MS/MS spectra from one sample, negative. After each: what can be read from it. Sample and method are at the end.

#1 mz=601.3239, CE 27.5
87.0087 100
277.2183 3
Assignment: C30H49O12-; most likely C30H50O12 as [M-H]-. No structure assigned. (p = 0.75).
Ranked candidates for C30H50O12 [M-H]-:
CCC=CCC=CCC=CCCCCCCCC(=O)OCC1OC(OC2(CO)OC(CO)C(O)C2O)C(O)C(O)C1O: 0.18
CCC=CCC=CCC=CCCCCCCCC(=O)OCC1(OC2OC(CO)C(O)C(O)C2O)OC(CO)C(O)C1O: 0.10
CCC=CCC=CCC=CCCCCCCCC(=O)OCC1OC(CO)(OC2OC(CO)C(O)C(O)C2O)C(O)C1O: 0.06
none of these: 0.66
Fragment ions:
87.0087 C3H3O3-

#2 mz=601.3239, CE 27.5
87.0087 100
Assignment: C30H49O12-; most likely C30H50O12 as [M-H]-. No structure assigned. (p = 0.75).
Ranked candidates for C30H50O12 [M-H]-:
CCC=CCC=CCC=CCCCCCCCC(=O)OCC1OC(OC2(CO)OC(CO)C(O)C2O)C(O)C(O)C1O: 0.18
CCC=CCC=CCC=CCCCCCCCC(=O)OCC1(OC2OC(CO)C(O)C(O)C2O)OC(CO)C(O)C1O: 0.10
CCC=CCC=CCC=CCCCCCCCC(=O)OCC1OC(CO)(OC2OC(CO)C(O)C(O)C2O)C(O)C1O: 0.06
none of these: 0.66
Fragment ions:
87.0087 C3H3O3-

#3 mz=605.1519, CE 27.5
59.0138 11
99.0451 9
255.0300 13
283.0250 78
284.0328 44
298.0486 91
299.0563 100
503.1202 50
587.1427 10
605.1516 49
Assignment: Tentatively Oxytroflavoside D, COc1cc(O)c2c(=O)c(OC3OC(COC(=O)CC(C)(O)CC(=O)O)C(O)C(O)C3O)c(-c3ccc(O)cc3)oc2c1 or a related isomer (C28H30O15, [M-H]-). (p = 0.50).
Fragment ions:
59.0138 C2H3O2-
99.0451 C5H7O2-
284.0328 C15H8O6-•
298.0486 C16H10O6-•
299.0563 C16H11O6-
503.1202 C24H23O12- loss of C4H6O3
587.1427 C28H27O14- loss of H2O
605.1516 precursor

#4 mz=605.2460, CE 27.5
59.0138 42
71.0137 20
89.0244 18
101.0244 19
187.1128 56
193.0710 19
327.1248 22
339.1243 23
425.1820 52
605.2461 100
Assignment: C27H41O15-; most likely C27H42O15 as [M-H]-. No structure assigned. (p = 0.77).
Fragment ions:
59.0138 C2H3O2-
71.0137 C3H3O2-
89.0244 C3H5O3-
101.0244 C4H5O3-
187.1128 C13H15O-
327.1248 C19H19O5-
425.1820 C21H29O9- loss of C6H12O6
605.2461 precursor

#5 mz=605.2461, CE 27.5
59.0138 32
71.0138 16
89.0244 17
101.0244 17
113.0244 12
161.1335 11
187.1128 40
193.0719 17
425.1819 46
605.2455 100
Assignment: C27H41O15-; most likely C27H42O15 as [M-H]-. No structure assigned. (p = 0.79).
Fragment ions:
59.0138 C2H3O2-
71.0138 C3H3O2-
89.0244 C3H5O3-
101.0244 C4H5O3-
113.0244 C5H5O3-
161.1335 C12H17-
187.1128 C13H15O-
193.0719 C7H13O6-
425.1819 C21H29O9- loss of C6H12O6
605.2455 precursor

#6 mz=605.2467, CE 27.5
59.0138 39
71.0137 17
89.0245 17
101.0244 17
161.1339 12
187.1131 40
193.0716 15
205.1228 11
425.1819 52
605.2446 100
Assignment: C27H41O15-; most likely C27H42O15 as [M-H]-. No structure assigned. (p = 0.78).
Fragment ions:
59.0138 C2H3O2-
71.0137 C3H3O2-
89.0245 C3H5O3-
101.0244 C4H5O3-
161.1339 C12H17-
187.1131 C13H15O-
193.0716 C7H13O6-
205.1228 C13H17O2-
425.1819 C21H29O9- loss of C6H12O6
605.2446 precursor

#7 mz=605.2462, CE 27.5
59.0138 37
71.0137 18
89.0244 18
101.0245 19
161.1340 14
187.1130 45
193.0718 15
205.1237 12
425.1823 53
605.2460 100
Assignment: C27H41O15-; most likely C27H42O15 as [M-H]-. No structure assigned. (p = 0.79).
Fragment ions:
59.0138 C2H3O2-
71.0137 C3H3O2-
89.0244 C3H5O3-
101.0245 C4H5O3-
161.1340 C12H17-
187.1130 C13H15O-
193.0718 C7H13O6-
205.1237 C13H17O2-
425.1823 C21H29O9- loss of C6H12O6
605.2460 precursor

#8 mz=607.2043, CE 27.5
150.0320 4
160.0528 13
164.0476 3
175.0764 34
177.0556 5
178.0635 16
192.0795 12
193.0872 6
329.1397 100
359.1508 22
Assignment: C29H35O14-; most likely C29H36O14 as [M-H]-. No structure assigned. (p = 0.84).
Ranked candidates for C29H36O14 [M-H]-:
COc1cc(C2OCC(Cc3ccc(OC4OC(COC(=O)CC(=O)O)C(O)C(O)C4O)c(OC)c3)C2CO)ccc1O (in silico): 0.07
COc1cc(CC2COC(c3ccc(OC4OC(COC(=O)CC(=O)O)C(O)C(O)C4O)c(OC)c3)C2CO)ccc1O (in silico): 0.04
none of these: 0.89
Fragment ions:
160.0528 C10H8O2-•
175.0764 C11H11O2-
177.0556 C10H9O3-
178.0635 C10H10O3-•
192.0795 C11H12O3-•
193.0872 C11H13O3-
329.1397 C19H21O5-
359.1508 C20H23O6-

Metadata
Source given for the study: Astragalus membranaceus
Mass spectrometer: Q Exactive
Title: Reference metabolome of Astragalus membranaceus, several tissues, redundant spectra removed
